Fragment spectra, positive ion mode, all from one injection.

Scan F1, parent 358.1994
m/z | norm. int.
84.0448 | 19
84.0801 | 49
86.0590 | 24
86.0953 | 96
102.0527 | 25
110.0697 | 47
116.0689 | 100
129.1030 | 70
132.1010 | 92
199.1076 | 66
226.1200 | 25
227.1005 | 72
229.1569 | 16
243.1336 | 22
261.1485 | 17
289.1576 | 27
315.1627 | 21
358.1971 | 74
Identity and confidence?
Tentative composition C16H28N3O6+. Retention time: 1.7 min.
Fragment ions: 358.1971 C16H28N3O6+ precursor; 243.1336 C11H19N2O4+; 229.1569 C14H19N3+•; 227.1005 C10H15N2O4+; 226.1200 C12H18O4+•; 199.1076 C9H15N2O3+; 132.1010 C6H14NO2+; 86.0953 C5H12N+; 86.0590 C4H8NO+; 84.0801 C5H10N+; 84.0448 C4H6NO+

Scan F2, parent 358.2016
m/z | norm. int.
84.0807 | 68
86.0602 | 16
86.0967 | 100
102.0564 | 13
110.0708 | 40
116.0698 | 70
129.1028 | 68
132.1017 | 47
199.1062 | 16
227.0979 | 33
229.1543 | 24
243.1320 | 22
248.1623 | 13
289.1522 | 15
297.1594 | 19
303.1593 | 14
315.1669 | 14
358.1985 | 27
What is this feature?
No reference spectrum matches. No confident formula. By mass alone: 116.0698 C5H10NO2+, 86.0967 C5H12N+, 86.0602 C4H8NO+, 84.0807 C5H10N+. Retention time: 1.7 min.

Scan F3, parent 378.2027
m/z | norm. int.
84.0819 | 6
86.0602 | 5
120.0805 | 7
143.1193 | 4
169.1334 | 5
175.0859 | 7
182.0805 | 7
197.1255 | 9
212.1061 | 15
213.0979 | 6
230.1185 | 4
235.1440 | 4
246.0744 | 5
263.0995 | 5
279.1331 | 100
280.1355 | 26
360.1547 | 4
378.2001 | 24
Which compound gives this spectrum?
Tentatively Val-Pro-Tyr, CC(C)C(N)C(=O)N1CCCC1C(=O)NC(Cc1ccc(O)cc1)C(=O)O or a related isomer (C19H27N3O5, [M+H]+). Likely class: Carboxylic acids and derivatives. A better scan would help confirm this. Retention time: 1.7 min.
Fragment ions: 378.2001 C19H28N3O5+ precursor; 279.1331 C14H19N2O4+; 246.0744 C13H12NO4+; 235.1440 C13H19N2O2+; 212.1061 C14H14NO+; 182.0805 C9H12NO3+; 175.0859 C10H11N2O+; 169.1334 C9H17N2O+; 120.0805 C8H10N+; 86.0602 C4H8NO+
Chance of each structure for C19H27N3O5 [M+H]+: Val-Pro-Tyr, CC(C)C(N)C(=O)N1CCCC1C(=O)NC(Cc1ccc(O)cc1)C(=O)O, p=0.55; other, p=0.45

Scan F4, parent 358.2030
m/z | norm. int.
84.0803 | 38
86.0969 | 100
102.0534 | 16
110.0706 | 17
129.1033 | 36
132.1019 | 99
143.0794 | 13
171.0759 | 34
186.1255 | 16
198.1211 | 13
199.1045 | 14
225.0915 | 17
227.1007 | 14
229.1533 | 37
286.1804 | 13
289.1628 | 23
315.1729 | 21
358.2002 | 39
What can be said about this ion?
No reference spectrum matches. No confident formula. By mass alone: 86.0969 C5H12N+, 84.0803 C5H10N+. Retention time: 1.7 min.

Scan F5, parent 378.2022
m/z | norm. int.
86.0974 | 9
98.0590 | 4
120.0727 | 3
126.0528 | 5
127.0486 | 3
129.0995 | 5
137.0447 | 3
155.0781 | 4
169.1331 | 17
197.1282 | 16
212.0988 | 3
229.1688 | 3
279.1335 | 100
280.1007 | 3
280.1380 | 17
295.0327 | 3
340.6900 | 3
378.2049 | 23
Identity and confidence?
Tentative composition C19H28N3O5+. Retention time: 1.8 min.
Fragment ions: 378.2049 C19H28N3O5+ precursor; 279.1335 C14H19N2O4+; 197.1282 C10H17N2O2+; 169.1331 C9H17N2O+; 98.0590 C5H8NO+; 86.0974 C5H12N+
Chance of each structure for C19H27N3O5 [M+H]+: Val-Pro-Tyr, CC(C)C(N)C(=O)N1CCCC1C(=O)NC(Cc1ccc(O)cc1)C(=O)O, p=0.29; CC(C)C(N)C(=O)N1CCCC1C(=O)NC(Cc1cccc(O)c1)C(=O)O (in silico), p=0.04; other, p=0.67

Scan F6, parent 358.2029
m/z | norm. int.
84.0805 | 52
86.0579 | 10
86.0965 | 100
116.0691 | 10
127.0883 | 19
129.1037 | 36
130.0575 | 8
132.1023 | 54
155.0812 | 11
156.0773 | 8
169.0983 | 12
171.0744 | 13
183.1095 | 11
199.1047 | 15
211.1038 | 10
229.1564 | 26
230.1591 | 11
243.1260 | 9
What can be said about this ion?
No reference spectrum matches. No confident formula. By mass alone: 132.1023 C6H14NO2+, 116.0691 C5H10NO2+, 86.0965 C5H12N+, 84.0805 C5H10N+. Retention time: 1.8 min.

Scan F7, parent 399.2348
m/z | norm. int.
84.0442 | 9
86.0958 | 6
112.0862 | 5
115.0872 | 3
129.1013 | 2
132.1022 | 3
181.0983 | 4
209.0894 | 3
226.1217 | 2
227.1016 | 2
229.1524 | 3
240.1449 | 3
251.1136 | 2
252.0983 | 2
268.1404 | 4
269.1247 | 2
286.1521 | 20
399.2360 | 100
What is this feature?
Likely magnesium adduct ion: MgC18H35N2O6+. Retention time: 1.8 min.

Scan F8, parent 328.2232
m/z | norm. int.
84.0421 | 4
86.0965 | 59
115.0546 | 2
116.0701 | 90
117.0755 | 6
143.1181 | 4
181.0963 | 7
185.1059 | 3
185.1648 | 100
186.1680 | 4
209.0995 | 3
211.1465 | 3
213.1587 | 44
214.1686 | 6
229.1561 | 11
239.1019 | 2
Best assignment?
Tentatively Leu-Val-Pro, CC(C)CC(N)C(=O)NC(C(=O)N1CCCC1C(=O)O)C(C)C or a related isomer (C16H29N3O4, [M+H]+). Likely class: Carboxylic acids and derivatives. Retention time: 1.8 min.
Fragment ions: 229.1561 C14H19N3+•; 213.1587 C11H21N2O2+; 185.1648 C10H21N2O+; 181.0963 C9H13N2O2+; 116.0701 C5H10NO2+; 86.0965 C5H12N+
Chance of each structure for C16H29N3O4 [M+H]+: Ile-Val-Pro, CCC(C)C(N)C(=O)NC(C(=O)N1CCCC1C(=O)O)C(C)C, p=0.10; Val-Ile-Pro, CCC(C)C(NC(=O)C(N)C(C)C)C(=O)N1CCCC1C(=O)O, p=0.08; Leu-Val-Pro, CC(C)CC(N)C(=O)NC(C(=O)N1CCCC1C(=O)O)C(C)C, p=0.06; Val-Leu-Pro, CC(C)CC(NC(=O)C(N)C(C)C)C(=O)N1CCCC1C(=O)O, p=0.04; other, p=0.72

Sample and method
Source given for the study: Homo sapiens
Instrument: maXis
Study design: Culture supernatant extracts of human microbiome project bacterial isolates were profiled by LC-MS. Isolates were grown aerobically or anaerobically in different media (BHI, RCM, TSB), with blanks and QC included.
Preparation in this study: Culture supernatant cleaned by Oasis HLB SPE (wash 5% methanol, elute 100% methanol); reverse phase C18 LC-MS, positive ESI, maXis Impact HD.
Material: culture supernatant
Extract: SPE, 100% methanol elution
Medium: brain heart infusion broth
Strain: Enterococcus faecalis R712
Setting: aerobic
Method: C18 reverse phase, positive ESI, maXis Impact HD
Project: HMP cultures full set
Repository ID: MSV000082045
